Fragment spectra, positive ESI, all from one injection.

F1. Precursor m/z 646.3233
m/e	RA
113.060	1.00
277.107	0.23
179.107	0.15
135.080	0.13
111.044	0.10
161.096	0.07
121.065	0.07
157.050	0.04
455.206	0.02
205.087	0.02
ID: By mass alone: 135.080 C9H11O+, 121.065 C8H9O+, 113.060 C6H9O2+, 111.044 C6H7O2+. Ranked ion formulas (unconfirmed): C34H48NO11+ (100% of fragment height). Retention 5.1 min.

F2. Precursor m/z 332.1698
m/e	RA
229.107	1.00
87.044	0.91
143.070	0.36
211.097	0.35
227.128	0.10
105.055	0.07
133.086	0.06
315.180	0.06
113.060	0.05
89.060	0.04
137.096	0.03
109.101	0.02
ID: Likely formula C15H22O7 ([M+NH4]+, ion C15H26NO7+). Retention 3.9 min.
Peaks: 87.044: C4H7O2+ | 105.055: C4H9O3+ | 113.060: C6H9O2+ | 133.086: C6H13O3+ | 143.070: C7H11O3+ | 211.097: C11H15O4+ | 227.128: C12H19O4+ | 229.107: C11H17O5+

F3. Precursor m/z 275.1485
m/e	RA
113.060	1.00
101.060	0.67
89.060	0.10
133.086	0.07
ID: Likely formula C13H22O6 ([M+H]+, ion C13H23O6+). Retention 3.6 min.
Peaks: 89.060: C4H9O2+ | 101.060: C5H9O2+ | 113.060: C6H9O2+ | 133.086: C6H13O3+

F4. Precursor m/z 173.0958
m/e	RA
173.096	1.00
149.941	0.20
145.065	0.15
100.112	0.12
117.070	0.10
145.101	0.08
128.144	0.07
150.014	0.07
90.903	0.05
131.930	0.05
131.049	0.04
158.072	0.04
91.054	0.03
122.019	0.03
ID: Composition C12H13O+; not identified further. Retention 5.1 min.

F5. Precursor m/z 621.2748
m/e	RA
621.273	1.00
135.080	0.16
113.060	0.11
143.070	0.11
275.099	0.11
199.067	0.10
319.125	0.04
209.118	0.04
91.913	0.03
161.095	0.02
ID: Tentatively CC(O)CC(=O)OC(C)CC(=O)OC(C)CC(=O)OC(C)CC(=O)OC(C)CC(=O)OC(C)CC(=O)OC(C)CC(=O)O (C28H44O15, [M+H]+). Another ion of the same compound would help confirm this. Retention 4.1 min.
Peaks: 113.060: C6H9O2+ | 135.080: C9H11O+ | 143.070: C7H11O3+ | 161.095: C11H13O+ | 209.118: C12H17O3+ | 621.273: C28H45O15+ precursor

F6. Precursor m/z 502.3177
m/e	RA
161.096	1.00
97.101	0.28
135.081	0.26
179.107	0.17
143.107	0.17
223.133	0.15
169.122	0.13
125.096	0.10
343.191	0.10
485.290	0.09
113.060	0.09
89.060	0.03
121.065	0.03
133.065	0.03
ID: By mass alone: 169.122 C10H17O2+, 143.107 C8H15O2+, 135.081 C9H11O+, 125.096 C8H13O+, 113.060 C6H9O2+, 97.101 C7H13+. Ranked ion formulas (unconfirmed): C29H44NO6+ (98% of fragment height). Retention 5.7 min.

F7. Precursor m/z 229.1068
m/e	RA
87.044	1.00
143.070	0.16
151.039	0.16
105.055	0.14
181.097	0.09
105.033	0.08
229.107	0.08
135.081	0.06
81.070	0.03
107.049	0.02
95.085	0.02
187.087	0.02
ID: Best ion formula, uncertain: C11H17O5+. May be an in-source fragment. Retention 3.9 min.
Peaks: 87.044: C4H7O2+ | 105.033: C7H5O+ | 105.055: C4H9O3+ | 135.081: C9H11O+ (loss of C2H6O4) | 143.070: C7H11O3+ (loss of C4H6O2) | 151.039: C8H7O3+ (loss of C3H10O2) | 229.107: C11H17O5+ precursor

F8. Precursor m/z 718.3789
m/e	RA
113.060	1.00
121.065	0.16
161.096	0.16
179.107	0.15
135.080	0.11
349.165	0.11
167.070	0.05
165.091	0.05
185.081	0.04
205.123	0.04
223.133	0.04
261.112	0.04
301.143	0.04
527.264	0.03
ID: Best ion formula, uncertain: C38H56NO12+. Retention 5.4 min.
Peaks: 113.060: C6H9O2+ | 121.065: C8H9O+ | 135.080: C9H11O+ | 161.096: C11H13O+ | 165.091: C10H13O2+ | 167.070: C9H11O3+ | 179.107: C11H15O2+ | 185.081: C9H13O4+ | 349.165: C19H25O6+

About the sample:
Sample origin: Homo sapiens
Mass spectrometer: Q Exactive
Material: tooth powder
Method: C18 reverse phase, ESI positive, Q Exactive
Clinical group: no disease reported
Extract: methanol-water (1:1)
Title: phase2 1000 teeth
Accession: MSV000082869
